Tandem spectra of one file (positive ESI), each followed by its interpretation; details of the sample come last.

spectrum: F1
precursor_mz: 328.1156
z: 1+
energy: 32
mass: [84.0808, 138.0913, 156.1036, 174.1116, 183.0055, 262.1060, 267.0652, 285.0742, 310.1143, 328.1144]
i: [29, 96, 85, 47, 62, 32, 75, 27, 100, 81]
label: ["C5H10N+", "C8H12NO+ (loss of C5H11KO5)", null, null, "C6H8KO4+ (loss of C7H15NO2)", "C9H21KNO5+ (loss of C4H2O)", null, "C11H18KO6+ (loss of C2H5N)", null, "precursor"]
Assignment: Ion formula C13H23KNO6+; adduct and structure open. This ion alone may not settle the call. Confidence 0.96. Retention 4.4 min.

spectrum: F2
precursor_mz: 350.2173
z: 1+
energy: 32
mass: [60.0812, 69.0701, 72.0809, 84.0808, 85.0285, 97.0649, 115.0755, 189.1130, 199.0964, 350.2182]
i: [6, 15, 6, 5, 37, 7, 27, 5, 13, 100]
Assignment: Formula candidates: C16H32NO7+ (70% of fragment height). If C16H32NO7+: fragment formulas: 189.1130 C9H17O4+, 115.0755 C6H11O2+, 97.0649 C6H9O+, 85.0285 C4H5O2+, 69.0701 C5H9+. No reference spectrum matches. The spectrum may be mixed. Retention 4.5 min.

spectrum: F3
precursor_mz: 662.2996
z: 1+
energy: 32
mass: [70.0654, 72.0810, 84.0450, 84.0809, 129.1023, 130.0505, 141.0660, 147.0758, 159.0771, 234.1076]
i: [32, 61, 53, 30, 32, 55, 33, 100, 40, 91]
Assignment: Low-mass fragments fit 159.0771 C6H11N2O3+, 141.0660 C6H9N2O2+, 130.0505 C5H8NO3+, 129.1023 C6H13N2O+, 84.0809 C5H10N+, 84.0450 C4H6NO+, 72.0810 C4H10N+, 70.0654 C4H8N+. No confident formula. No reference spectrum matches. Retention 4.4 min.

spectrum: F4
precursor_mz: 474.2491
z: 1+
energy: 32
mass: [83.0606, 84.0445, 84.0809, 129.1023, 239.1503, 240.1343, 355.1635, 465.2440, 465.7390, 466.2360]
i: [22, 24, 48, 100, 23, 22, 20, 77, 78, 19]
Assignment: Low-mass fragments fit 129.1023 C6H13N2O+, 84.0809 C5H10N+, 84.0445 C4H6NO+, 83.0606 C4H7N2+. No confident formula. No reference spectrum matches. The spectrum may be mixed. Retention 4.4 min.

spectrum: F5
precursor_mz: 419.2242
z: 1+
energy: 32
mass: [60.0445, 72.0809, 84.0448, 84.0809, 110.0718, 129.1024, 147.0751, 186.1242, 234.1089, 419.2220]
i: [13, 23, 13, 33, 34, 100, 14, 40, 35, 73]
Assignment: Low-mass fragments fit 129.1024 C6H13N2O+, 110.0718 C5H8N3+, 84.0809 C5H10N+, 84.0448 C4H6NO+, 72.0809 C4H10N+, 60.0445 C2H6NO+. No confident formula. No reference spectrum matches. Retention 4.4 min.

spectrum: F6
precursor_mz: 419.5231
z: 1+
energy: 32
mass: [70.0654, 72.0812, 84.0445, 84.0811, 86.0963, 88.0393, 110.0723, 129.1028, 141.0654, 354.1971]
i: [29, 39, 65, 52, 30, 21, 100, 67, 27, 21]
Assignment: Low-mass fragments fit 129.1028 C6H13N2O+, 88.0393 C3H6NO2+, 86.0963 C5H12N+, 84.0811 C5H10N+, 84.0445 C4H6NO+, 72.0812 C4H10N+, 70.0654 C4H8N+. No confident formula. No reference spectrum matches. The spectrum may be mixed. Retention 4.4 min.

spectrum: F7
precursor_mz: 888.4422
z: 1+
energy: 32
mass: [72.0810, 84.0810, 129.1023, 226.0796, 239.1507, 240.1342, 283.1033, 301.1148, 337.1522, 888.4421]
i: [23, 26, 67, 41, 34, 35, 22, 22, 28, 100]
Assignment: Low-mass fragments fit 129.1023 C6H13N2O+, 84.0810 C5H10N+, 72.0810 C4H10N+. No confident formula. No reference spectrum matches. Retention 4.5 min.

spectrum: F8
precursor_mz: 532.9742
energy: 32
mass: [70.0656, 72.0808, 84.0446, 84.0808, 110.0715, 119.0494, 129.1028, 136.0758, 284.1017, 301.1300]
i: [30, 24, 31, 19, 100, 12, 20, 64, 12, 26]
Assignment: Low-mass fragments fit 136.0758 C8H10NO+, 129.1028 C6H13N2O+, 110.0715 C5H8N3+, 84.0808 C5H10N+, 84.0446 C4H6NO+, 72.0808 C4H10N+, 70.0656 C4H8N+. No confident formula. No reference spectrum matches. Retention 4.3 min.

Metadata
Source: Homo sapiens
Acquired on: Thermo Q Exactive HF-X Orbitrap
Birth outcome: Live birth
Material: seminal plasma
Clinical group: low semen quality
This injection: seminal quality: LSQ; chromatography: Reversed phase; Acquity UPLC HSS T3 C18 (100 x 2.1mm, 1.8um)
Study: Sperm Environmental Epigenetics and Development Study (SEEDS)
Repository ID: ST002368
